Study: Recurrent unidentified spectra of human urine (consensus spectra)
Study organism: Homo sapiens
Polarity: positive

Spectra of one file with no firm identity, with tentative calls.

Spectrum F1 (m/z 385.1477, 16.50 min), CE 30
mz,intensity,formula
55.9295,5,
58.9506,4,
68.9814,4,
104.9364,3,
113.0471,5,
114.0664,5,
149.0965,6,C10H13O+
155.9538,4,
156.9128,4,
178.2255,7,
191.1053,11,C10H16NaO2+
192.9738,4,
199.0215,7,C6H8NaO6+
200.7669,4,
209.0816,8,C11H13O4+
209.1154,100,C10H18NaO3+
214.9180,12,
217.0325,8,C6H10NaO7+
227.0959,5,
232.9288,16,
245.1070,6,
256.9103,5,
269.1064,6,
276.3128,4,
279.7618,4,
280.9102,5,
282.0440,5,
297.1015,10,
325.0950,5,
385.1461,6,precursor
Call: Likely formula C16H26O9 ([M+Na]+, ion C16H26NaO9+). This scan alone may not settle the call. Confidence 0.92.

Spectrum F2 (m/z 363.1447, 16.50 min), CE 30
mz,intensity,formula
117.0700,5,C9H9+
123.1172,4,
141.0186,13,C6H5O4+
159.1172,100,C12H15+
285.0702,2,
303.0811,5,
317.0964,3,
335.1165,2,
Call: Tentative composition C19H23O7+. Confidence 0.74.

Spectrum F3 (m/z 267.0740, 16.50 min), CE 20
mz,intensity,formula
81.0332,13,C5H5O+
98.0210,81,C2H5NNaO2+
125.0229,2,
130.0495,2,
136.0616,5,
170.0599,42,C11H8NO+ (C2H4NNaO2 lost)
171.0632,3,
184.8848,2,
192.0419,100,C11H7NNaO+ (C2H5NO2 lost)
193.0452,8,
202.8954,13,
217.0184,6,
220.9060,22,
225.0797,3,
226.0185,5,
226.9544,2,
243.0903,4,
244.0290,5,
249.1484,2,
267.0744,89,precursor
Call: Tentative composition C13H12N2NaO3+. The call may need more than this one scan. Confidence 0.53.
Structure candidates for C13H12N2O3 [M+Na]+, most likely first: 22% Indolyl-3-acryloylglycine, O=C(O)CNC(=O)C=Cc1c[nH]c2ccccc12; 7% 2-[3-(1H-indol-2-yl)prop-2-enoylamino]acetic acid, O=C(O)CNC(=O)C=Cc1cc2ccccc2[nH]1; 71% something else

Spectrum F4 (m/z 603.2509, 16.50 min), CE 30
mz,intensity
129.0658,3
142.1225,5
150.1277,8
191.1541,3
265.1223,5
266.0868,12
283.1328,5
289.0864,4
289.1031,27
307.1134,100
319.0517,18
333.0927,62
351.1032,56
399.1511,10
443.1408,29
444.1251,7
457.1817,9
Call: Small ions: 150.1277 C10H16N+, 142.1225 C8H16NO+. No formula scored well. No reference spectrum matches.

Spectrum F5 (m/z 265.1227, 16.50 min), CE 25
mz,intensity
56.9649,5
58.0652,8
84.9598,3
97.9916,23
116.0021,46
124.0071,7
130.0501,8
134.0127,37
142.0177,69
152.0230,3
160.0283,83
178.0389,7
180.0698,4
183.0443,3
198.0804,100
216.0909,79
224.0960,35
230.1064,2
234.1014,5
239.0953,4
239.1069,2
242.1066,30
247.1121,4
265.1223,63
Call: Likely calcium adduct ion: CaC12H21N2O2+. Confidence 0.53.

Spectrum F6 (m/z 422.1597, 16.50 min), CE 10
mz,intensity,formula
211.1328,1,
229.1437,2,C12H21O4+
246.1137,1,C14H16NO3+
404.1409,1,
422.1593,100,precursor
Call: Likely formula C19H24ClN5O4 ([M+H]+, ion C19H25ClN5O4+). Likely class: Diazinanes. This scan alone may not settle the call. Confidence 0.79.
Structure candidates for C19H24ClN5O4 [M+H]+, most likely first: 36% O=c1n(CCCN2CCN(c3ccc(O)c(Cl)c3)CC2)nc2n1C=CC(O)C2O; 64% something else

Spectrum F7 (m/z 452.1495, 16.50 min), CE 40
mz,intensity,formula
86.0967,19,C5H12N+
112.0760,7,C6H10NO+
123.0442,7,C7H7O2+
138.0553,9,C7H8NO2+
152.0709,10,C8H10NO2+
182.0815,4,C9H12NO3+
184.0428,7,C8H10NO2S+
199.0872,13,C12H11N2O+
212.0945,5,
213.1025,16,C13H13N2O+
225.1025,6,C14H13N2O+
227.1182,8,C14H15N2O+
241.0975,4,C14H13N2O2+
253.0977,12,C15H13N2O2+
255.1130,4,C15H15N2O2+
258.0999,11,C14H14N2O3+•
259.1083,26,C14H15N2O3+
267.1135,7,C16H15N2O2+
271.1082,100,C15H15N2O3+
272.1159,42,
273.1239,44,C15H17N2O3+
276.1601,39,C16H22NO3+
284.0750,4,
285.0696,6,C15H13N2O2S+
285.1240,8,C16H17N2O3+
287.1396,5,C16H19N2O3+
289.1191,12,C15H17N2O4+
302.0854,5,C16H16NO3S+
303.0808,18,C15H15N2O3S+
305.0960,33,C15H17N2O3S+
313.1184,10,C17H17N2O4+
317.0962,6,C16H17N2O3S+
331.1295,66,C17H19N2O5+
332.1372,64,C17H20N2O5+•
345.0913,5,C17H17N2O4S+
363.1015,81,C17H19N2O5S+ (C3H7NO2 lost)
Call: Likely formula C20H25N3O7S ([M+H]+, ion C20H26N3O7S+). Likely class: Carboxylic acids and derivatives. Confidence 0.87.

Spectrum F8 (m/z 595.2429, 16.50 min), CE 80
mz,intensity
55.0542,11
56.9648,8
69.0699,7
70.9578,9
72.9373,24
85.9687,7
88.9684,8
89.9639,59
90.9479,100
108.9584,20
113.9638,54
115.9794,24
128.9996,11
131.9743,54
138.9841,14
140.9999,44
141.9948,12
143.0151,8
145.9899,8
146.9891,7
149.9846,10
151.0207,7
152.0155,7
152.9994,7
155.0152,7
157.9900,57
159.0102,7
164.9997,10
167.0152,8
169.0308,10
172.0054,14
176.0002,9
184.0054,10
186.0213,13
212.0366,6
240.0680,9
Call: Small ions: 69.0699 C5H9+, 55.0542 C4H7+. No formula scored well. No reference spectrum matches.

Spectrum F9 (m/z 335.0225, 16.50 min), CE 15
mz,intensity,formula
149.0234,3,C8H5O3+
255.0655,75,C15H11O4+ (SO3 lost)
335.0223,100,precursor
Call: Tentative composition C15H11O7S+. Confidence 0.57.

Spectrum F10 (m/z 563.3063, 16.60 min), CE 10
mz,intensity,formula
72.8802,2,
178.2270,7,
181.9962,3,
261.7512,3,
273.1791,3,
283.7838,3,
293.1477,100,C13H22N2NaO4+
498.4709,4,
527.3936,3,
527.9313,3,
527.9781,3,
528.7762,3,
535.7361,4,
Call: Likely formula C13H22N2O4 ([2M+Na]+, ion C26H44N4NaO8+). Likely class: Carboxylic acids and derivatives. This ion alone may not settle the call. Confidence 0.73.

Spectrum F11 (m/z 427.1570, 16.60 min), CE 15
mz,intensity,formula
57.0260,1,
90.9715,2,
152.8967,2,
233.1533,7,C15H21O2+
235.1225,2,
251.1255,42,C12H20NaO4+
251.1638,4,C15H23O3+
251.9452,1,
266.9509,1,
280.6970,2,
284.0917,2,
289.2884,2,
314.8918,1,
358.9275,2,
389.0942,2,
392.0451,2,
402.3134,2,
427.1579,100,precursor
Call: Tentative composition C18H28NaO10+. This scan alone may not settle the call. Confidence 0.74.

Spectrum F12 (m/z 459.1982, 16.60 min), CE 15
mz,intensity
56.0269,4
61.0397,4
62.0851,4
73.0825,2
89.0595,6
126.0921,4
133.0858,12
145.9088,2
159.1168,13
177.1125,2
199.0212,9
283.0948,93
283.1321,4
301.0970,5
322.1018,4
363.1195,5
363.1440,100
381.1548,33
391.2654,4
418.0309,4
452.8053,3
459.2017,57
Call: Small ions: 159.1168 C12H15+, 133.0858 C6H13O3+, 89.0595 C4H9O2+. No formula scored well. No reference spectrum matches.

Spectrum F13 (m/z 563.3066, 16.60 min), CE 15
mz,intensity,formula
114.9010,3,
163.7974,3,
178.2267,7,
181.0142,2,
293.1476,100,C13H22N2NaO4+
324.7141,3,
482.8901,3,
483.5036,3,
523.9057,3,
Call: Likely formula C13H22N2O4 ([2M+Na]+, ion C26H44N4NaO8+). Likely class: Carboxylic acids and derivatives. This ion alone may not settle the call. Confidence 0.73.

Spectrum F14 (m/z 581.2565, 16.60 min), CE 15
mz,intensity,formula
56.9661,3,
67.8880,4,
108.9552,2,
111.0918,4,
144.9640,5,
165.0910,4,C10H13O2+
177.9523,4,
179.0282,4,
207.8249,4,
294.7787,4,
318.0623,4,
405.1211,9,
405.2242,100,C21H34NaO6+
405.2556,5,
409.0654,4,
577.5680,4,
581.2560,99,precursor
Call: Tentative composition C27H42NaO12+. This scan alone may not settle the call. Confidence 0.89.

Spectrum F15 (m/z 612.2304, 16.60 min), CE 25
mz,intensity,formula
56.9694,2,
59.9719,2,
78.0088,2,
172.8009,4,
189.0552,19,C11H9O3+
190.9543,4,
213.1242,6,
265.3114,3,
274.1445,100,C16H20NO3+
314.3151,4,
358.1804,3,
389.9468,4,
400.1682,6,
407.3568,4,
410.7908,4,
418.1791,5,
436.1959,10,C19H32O11+•
450.1780,27,
496.7015,4,
519.7676,4,
567.7379,4,
612.2307,15,precursor
Call: Likely formula C28H37NO14 ([M+H]+, ion C28H38NO14+). Confidence 0.72.

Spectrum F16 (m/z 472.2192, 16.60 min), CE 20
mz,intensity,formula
62.9807,3,
109.0242,4,
114.1370,4,
126.8856,2,
153.0911,4,
163.0605,4,
165.0914,100,C10H13O2+
247.9624,3,
261.0889,4,
261.1490,34,C16H21O3+
279.1597,56,C16H23O4+
288.2566,2,
Call: [M+NH4]+ of C22H30O10; probably alpha-CEHC glucuronide, Cc1c(C)c2c(c(C)c1OC1OC(C(=O)O)C(O)C(O)C1O)CCC(C)(CCC(=O)O)O2 or a near isomer. Likely class: Organooxygen compounds. Confidence 0.84.
Structure candidates for C22H30O10 [M+NH4]+, most likely first: 35% alpha-CEHC glucuronide, Cc1c(C)c2c(c(C)c1OC1OC(C(=O)O)C(O)C(O)C1O)CCC(C)(CCC(=O)O)O2; 65% something else
